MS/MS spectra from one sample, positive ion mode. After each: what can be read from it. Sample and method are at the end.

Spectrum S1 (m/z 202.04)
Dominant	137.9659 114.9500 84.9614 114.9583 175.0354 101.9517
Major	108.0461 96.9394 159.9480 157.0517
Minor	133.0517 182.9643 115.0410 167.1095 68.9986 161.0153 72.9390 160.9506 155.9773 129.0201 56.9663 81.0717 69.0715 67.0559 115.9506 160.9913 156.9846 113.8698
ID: Likely inorganic or metal-containing ion. A better scan would help confirm this. Confidence 0.78. Observed at 5.7 min.

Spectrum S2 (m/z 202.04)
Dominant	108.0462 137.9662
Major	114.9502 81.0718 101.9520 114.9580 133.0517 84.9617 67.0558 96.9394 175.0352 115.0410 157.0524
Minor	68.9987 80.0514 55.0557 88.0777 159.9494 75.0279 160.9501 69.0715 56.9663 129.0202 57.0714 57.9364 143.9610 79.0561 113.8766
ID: Likely inorganic or metal-containing ion. A better scan would help confirm this. Confidence 0.78. Observed at 6.8 min.

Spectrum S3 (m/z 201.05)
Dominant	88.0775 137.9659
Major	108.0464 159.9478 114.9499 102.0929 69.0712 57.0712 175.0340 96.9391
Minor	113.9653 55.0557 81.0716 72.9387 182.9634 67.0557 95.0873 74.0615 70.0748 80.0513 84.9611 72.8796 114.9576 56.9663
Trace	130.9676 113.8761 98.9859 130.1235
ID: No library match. No confident formula. Observed at 6.5 min.

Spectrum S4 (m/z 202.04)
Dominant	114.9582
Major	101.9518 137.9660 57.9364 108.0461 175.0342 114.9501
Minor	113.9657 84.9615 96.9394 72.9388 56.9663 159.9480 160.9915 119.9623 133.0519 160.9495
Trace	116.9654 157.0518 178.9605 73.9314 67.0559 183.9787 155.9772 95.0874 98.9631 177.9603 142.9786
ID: Likely inorganic or metal-containing ion. Confidence 0.80. Observed at 3.0 min.

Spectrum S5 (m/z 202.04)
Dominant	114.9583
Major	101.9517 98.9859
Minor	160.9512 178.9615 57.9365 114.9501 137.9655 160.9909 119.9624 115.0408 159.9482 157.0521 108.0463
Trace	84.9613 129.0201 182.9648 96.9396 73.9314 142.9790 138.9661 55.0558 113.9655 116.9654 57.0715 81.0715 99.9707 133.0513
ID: Likely inorganic or metal-containing ion. Confidence 0.80. Observed at 3.9 min.

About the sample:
The study covers: Bacteria, Fungi
MS platform: Q Exactive Plus
Material: building material coupon swab
Setting: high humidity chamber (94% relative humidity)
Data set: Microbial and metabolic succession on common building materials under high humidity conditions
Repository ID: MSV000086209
